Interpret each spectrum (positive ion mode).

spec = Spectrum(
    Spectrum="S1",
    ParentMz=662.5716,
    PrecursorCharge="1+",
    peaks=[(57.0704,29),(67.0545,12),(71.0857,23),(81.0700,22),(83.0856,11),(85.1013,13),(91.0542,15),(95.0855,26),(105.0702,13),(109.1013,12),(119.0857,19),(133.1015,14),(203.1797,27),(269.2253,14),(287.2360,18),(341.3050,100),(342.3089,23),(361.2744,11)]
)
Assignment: Best ion formula, uncertain: C41H76NO5+. Retention 444 s.
Peaks: 57.0704 = C4H9+; 67.0545 = C5H7+; 71.0857 = C5H11+; 81.0700 = C6H9+; 83.0856 = C6H11+; 85.1013 = C6H13+; 91.0542 = C7H7+; 95.0855 = C7H11+; 105.0702 = C8H9+; 109.1013 = C8H13+; 119.0857 = C9H11+; 133.1015 = C10H13+; 203.1797 = C15H23+; 269.2253 = C20H29+; 287.2360 = C20H31O+; 341.3050 = C21H41O3+; 361.2744 = C23H37O3+

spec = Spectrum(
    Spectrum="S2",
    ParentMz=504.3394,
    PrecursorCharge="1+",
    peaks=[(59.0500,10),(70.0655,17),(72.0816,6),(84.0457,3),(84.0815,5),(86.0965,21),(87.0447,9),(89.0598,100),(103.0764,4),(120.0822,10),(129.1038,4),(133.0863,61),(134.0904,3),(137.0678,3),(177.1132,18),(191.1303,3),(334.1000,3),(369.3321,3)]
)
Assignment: Best ion formula, uncertain: C22H50NO11+. Retention 159 s.
Peaks: 59.0500 = C3H7O+; 87.0447 = C4H7O2+; 89.0598 = C4H9O2+; 133.0863 = C6H13O3+; 177.1132 = C8H17O4+

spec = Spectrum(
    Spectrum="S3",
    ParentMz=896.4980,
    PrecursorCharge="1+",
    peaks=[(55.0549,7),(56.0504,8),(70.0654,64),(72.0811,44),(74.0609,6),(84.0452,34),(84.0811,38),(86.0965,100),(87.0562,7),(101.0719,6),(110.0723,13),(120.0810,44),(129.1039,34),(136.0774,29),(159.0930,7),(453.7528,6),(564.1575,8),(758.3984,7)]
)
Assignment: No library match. Formula: undetermined. Fragments with one fitting formula: 120.0810 C8H10N+, 101.0719 C4H9N2O+, 87.0562 C3H7N2O+, 86.0965 C5H12N+, 84.0811 C5H10N+, 84.0452 C4H6NO+, 74.0609 C3H8NO+, 72.0811 C4H10N+, 70.0654 C4H8N+, 56.0504 C3H6N+, 55.0549 C4H7+. Retention 287 s.

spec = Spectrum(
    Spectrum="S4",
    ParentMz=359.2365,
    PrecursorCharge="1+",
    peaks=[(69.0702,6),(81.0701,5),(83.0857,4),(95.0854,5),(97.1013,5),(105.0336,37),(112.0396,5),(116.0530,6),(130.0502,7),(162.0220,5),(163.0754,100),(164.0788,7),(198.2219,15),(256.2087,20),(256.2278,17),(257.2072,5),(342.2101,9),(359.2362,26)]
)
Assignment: Best ion formula, uncertain: C18H35N2O3S+. Retention 321 s.
Peaks: 69.0702 = C5H9+; 81.0701 = C6H9+; 83.0857 = C6H11+; 95.0854 = C7H11+; 97.1013 = C7H13+; 105.0336 = C7H5O+; 112.0396 = C5H6NO2+; 116.0530 = C5H10NS+; 130.0502 = C5H8NO3+; 162.0220 = C5H8NO3S+; 163.0754 = C10H11O2+; 198.2219 = C13H28N+; 256.2087 = C15H30NS+; 256.2278 = C15H30NO2+; 342.2101 = C18H32NO3S+ loss of NH3; 359.2362 = C18H35N2O3S+ (precursor)

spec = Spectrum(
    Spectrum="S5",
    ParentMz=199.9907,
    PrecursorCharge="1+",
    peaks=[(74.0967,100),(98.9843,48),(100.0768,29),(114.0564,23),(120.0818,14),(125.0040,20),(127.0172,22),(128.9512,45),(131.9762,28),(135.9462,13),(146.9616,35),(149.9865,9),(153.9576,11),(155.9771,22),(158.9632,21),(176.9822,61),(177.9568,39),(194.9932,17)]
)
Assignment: Likely inorganic or metal-containing ion. Retention 56 s.

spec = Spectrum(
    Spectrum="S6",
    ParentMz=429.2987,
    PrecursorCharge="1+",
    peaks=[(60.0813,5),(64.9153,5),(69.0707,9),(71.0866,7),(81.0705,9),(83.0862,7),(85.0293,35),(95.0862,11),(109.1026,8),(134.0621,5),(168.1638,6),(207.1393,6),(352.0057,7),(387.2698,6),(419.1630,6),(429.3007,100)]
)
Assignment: Best ion formula, uncertain: C22H46KO5+. This ion alone may not settle the call. Retention 345 s.
Peaks: 69.0707 = C5H9+; 71.0866 = C5H11+; 81.0705 = C6H9+; 83.0862 = C6H11+; 85.0293 = C4H5O2+; 95.0862 = C7H11+; 429.3007 = C22H46KO5+ (precursor)

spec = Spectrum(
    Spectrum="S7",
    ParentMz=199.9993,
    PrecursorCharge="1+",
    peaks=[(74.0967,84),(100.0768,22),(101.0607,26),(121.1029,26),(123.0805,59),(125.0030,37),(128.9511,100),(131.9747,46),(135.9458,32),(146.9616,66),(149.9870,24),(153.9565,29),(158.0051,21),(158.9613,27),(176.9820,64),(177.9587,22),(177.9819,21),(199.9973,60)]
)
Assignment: Likely inorganic or metal-containing ion. Retention 121 s.

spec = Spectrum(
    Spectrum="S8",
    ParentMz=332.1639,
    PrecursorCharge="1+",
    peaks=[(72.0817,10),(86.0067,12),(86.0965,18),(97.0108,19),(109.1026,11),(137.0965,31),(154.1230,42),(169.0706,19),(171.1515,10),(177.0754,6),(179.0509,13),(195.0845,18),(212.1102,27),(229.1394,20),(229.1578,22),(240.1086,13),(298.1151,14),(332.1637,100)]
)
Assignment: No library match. Tentative formulas, best first: C14H26N3O4S+ 0.22. Fragments with one fitting formula: 86.0965 C5H12N+, 72.0817 C4H10N+. Retention 128 s.

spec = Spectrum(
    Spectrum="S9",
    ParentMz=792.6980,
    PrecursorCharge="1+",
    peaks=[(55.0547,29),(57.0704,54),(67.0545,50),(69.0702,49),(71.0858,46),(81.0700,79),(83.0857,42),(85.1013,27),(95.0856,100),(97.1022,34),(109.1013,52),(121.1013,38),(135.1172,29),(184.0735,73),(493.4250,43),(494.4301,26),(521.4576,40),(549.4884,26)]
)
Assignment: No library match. Formula: undetermined. Fragments with one fitting formula: 135.1172 C10H15+, 121.1013 C9H13+, 109.1013 C8H13+, 97.1022 C7H13+, 95.0856 C7H11+, 85.1013 C6H13+, 83.0857 C6H11+, 81.0700 C6H9+, 71.0858 C5H11+, 69.0702 C5H9+, 67.0545 C5H7+, 57.0704 C4H9+, 55.0547 C4H7+. Retention 392 s.

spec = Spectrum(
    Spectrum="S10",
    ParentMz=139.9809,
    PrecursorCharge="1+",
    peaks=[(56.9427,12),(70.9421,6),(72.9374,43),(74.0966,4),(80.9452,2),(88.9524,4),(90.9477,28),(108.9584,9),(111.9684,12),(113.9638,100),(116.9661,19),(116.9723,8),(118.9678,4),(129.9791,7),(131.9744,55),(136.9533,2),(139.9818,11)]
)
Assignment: Likely inorganic or metal-containing ion. Retention 496 s.

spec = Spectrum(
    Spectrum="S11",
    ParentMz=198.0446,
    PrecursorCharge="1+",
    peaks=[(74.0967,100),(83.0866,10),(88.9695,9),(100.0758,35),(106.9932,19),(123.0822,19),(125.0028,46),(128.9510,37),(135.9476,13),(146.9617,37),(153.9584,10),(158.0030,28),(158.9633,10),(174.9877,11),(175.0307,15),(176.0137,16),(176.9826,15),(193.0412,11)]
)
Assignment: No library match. Formula: undetermined. Fragments with one fitting formula: 74.0967 C4H12N+. Retention 172 s.

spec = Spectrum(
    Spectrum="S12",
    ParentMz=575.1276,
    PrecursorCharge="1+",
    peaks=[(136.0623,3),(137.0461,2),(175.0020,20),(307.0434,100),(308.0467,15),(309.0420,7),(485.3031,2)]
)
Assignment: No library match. Formula: undetermined. Retention 28 s.

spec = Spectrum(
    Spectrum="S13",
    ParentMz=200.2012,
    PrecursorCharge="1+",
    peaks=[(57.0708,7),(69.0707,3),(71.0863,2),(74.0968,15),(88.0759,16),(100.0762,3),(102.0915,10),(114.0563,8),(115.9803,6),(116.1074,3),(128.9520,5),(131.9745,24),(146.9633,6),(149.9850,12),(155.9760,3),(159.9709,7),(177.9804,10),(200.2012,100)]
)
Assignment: Composition C12H26NO+; not identified further. This scan alone may not settle the call. Retention 310 s.

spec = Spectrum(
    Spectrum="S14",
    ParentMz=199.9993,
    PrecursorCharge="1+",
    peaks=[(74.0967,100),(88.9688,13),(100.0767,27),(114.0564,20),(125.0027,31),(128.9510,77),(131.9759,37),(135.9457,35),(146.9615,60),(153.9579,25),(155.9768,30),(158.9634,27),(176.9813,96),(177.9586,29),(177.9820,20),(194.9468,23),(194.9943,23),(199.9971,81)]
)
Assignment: Likely inorganic or metal-containing ion. Retention 81 s.

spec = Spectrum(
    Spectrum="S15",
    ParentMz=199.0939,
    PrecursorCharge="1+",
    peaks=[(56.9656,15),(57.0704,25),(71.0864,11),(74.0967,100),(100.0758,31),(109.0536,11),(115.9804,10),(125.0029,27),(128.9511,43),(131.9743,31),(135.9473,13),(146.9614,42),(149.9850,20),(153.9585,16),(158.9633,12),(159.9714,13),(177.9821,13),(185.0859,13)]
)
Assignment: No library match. Formula: undetermined. Fragments with one fitting formula: 71.0864 C5H11+, 57.0704 C4H9+. Retention 274 s.

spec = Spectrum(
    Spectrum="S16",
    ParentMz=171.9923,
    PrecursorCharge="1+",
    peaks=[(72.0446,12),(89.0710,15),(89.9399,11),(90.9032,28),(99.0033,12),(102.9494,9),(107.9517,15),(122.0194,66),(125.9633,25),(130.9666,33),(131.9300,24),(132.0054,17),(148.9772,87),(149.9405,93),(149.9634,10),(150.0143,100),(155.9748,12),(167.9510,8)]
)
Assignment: Likely inorganic or metal-containing ion. Retention 475 s.

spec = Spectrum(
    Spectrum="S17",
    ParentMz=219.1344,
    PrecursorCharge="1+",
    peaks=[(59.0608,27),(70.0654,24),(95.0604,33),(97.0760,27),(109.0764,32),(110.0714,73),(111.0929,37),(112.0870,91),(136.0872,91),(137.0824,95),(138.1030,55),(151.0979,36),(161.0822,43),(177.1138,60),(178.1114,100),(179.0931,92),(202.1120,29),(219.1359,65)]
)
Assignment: Composition C10H15N6+; not identified further. Retention 350 s.
Peaks: 59.0608 = C2H7N2+; 70.0654 = C4H8N+; 95.0604 = C5H7N2+; 97.0760 = C5H9N2+; 109.0764 = C6H9N2+; 110.0714 = C5H8N3+; 111.0929 = C6H11N2+; 112.0870 = C5H10N3+; 136.0872 = C7H10N3+ loss of C3H5N3; 137.0824 = C6H9N4+ loss of C4H6N2; 138.1030 = C7H12N3+ loss of C3H3N3; 151.0979 = C7H11N4+ loss of C3H4N2; 161.0822 = C8H9N4+ loss of C2H6N2; 219.1359 = C10H15N6+ (precursor)

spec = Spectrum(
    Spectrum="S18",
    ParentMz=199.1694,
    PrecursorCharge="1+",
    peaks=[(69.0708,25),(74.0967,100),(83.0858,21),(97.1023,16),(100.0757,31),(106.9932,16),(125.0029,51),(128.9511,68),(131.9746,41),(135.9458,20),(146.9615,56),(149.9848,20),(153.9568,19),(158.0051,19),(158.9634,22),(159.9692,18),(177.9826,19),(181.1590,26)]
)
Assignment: Likely formula C12H22O2 ([M+H]+, ion C12H23O2+). Some main peaks are unassigned, so the spectrum may be mixed. Retention 223 s.

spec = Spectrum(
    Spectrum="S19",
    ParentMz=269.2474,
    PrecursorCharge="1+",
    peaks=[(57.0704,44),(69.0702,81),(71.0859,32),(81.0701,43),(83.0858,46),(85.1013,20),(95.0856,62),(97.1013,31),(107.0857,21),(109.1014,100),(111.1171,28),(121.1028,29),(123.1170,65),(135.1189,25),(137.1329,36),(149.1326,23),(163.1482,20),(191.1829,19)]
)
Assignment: Likely formula C17H32O2 ([M+H]+, ion C17H33O2+). Retention 323 s.
Peaks: 57.0704 = C4H9+; 69.0702 = C5H9+; 71.0859 = C5H11+; 81.0701 = C6H9+; 83.0858 = C6H11+; 85.1013 = C6H13+; 95.0856 = C7H11+; 97.1013 = C7H13+; 107.0857 = C8H11+; 109.1014 = C8H13+; 111.1171 = C8H15+; 123.1170 = C9H15+; 137.1329 = C10H17+
Ranked candidates for C17H32O2 [M+H]+: CC(O)CC1C(C)(O)CCC2C(C)(C)CCCC21C 16%; something else 84%

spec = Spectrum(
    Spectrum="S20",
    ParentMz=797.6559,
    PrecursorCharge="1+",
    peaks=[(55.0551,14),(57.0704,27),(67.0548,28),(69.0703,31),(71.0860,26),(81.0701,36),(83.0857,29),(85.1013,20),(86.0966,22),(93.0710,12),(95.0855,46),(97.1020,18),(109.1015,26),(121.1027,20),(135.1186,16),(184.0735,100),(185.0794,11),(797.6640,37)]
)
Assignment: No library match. Formula: undetermined. Fragments with one fitting formula: 109.1015 C8H13+, 97.1020 C7H13+, 95.0855 C7H11+, 93.0710 C7H9+, 86.0966 C5H12N+, 85.1013 C6H13+, 83.0857 C6H11+, 81.0701 C6H9+, 71.0860 C5H11+, 69.0703 C5H9+, 67.0548 C5H7+, 57.0704 C4H9+, 55.0551 C4H7+. Retention 353 s.

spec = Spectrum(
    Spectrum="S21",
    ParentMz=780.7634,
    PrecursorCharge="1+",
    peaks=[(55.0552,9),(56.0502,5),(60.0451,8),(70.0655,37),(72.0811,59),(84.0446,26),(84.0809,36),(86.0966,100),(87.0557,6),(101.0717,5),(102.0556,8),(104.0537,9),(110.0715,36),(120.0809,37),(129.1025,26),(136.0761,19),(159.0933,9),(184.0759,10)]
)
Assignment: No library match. Formula: undetermined. Fragments with one fitting formula: 120.0809 C8H10N+, 102.0556 C4H8NO2+, 101.0717 C4H9N2O+, 87.0557 C3H7N2O+, 86.0966 C5H12N+, 84.0809 C5H10N+, 84.0446 C4H6NO+, 72.0811 C4H10N+, 70.0655 C4H8N+, 60.0451 C2H6NO+, 56.0502 C3H6N+, 55.0552 C4H7+. Retention 249 s.

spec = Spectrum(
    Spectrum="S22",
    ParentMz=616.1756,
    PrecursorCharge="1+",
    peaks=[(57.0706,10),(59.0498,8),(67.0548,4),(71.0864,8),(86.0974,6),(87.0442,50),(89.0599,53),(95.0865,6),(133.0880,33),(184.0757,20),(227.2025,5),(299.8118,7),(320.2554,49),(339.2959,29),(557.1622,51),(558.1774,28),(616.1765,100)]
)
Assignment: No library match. Formula: undetermined. Fragments with one fitting formula: 95.0865 C7H11+, 89.0599 C4H9O2+, 87.0442 C4H7O2+, 86.0974 C5H12N+, 71.0864 C5H11+, 67.0548 C5H7+, 59.0498 C3H7O+, 57.0706 C4H9+. Retention 322 s.

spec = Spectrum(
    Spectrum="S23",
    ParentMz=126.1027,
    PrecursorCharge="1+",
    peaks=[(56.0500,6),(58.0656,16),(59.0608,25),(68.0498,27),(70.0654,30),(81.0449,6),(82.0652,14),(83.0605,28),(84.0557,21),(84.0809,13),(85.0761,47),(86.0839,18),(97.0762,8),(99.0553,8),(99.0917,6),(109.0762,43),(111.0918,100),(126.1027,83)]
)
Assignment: Composition C6H12N3+; not identified further. Retention 445 s.
Peaks: 56.0500 = C3H6N+ loss of C3H6N2; 58.0656 = C3H8N+ loss of C3H4N2; 59.0608 = C2H7N2+ loss of C4H5N; 68.0498 = C4H6N+ loss of C2H6N2; 70.0654 = C4H8N+ loss of C2H4N2; 81.0449 = C4H5N2+ loss of C2H7N; 82.0652 = C5H8N+ loss of CH4N2; 83.0605 = C4H7N2+ loss of C2H5N; 84.0557 = C3H6N3+ loss of C3H6; 84.0809 = C5H10N+ loss of CH2N2; 85.0761 = C4H9N2+ loss of C2H3N; 97.0762 = C5H9N2+ loss of CH3N; 99.0917 = C5H11N2+ loss of HCN; 109.0762 = C6H9N2+ loss of NH3; 126.1027 = C6H12N3+ (precursor)

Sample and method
Source: Mus musculus
Acquired on: Q-Exactive
Preparation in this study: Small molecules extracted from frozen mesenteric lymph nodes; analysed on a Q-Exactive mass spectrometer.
Material: mesenteric lymph node
Medium: high-fat diet
Latitude and longitude as deposited: 32.84 N, 117.26 W
Time: 8 weeks
Genotype: LDLR knockout
Treatment: room air control
Dataset: Mouse Mesenteric Lymph Node Metabolites
Accession: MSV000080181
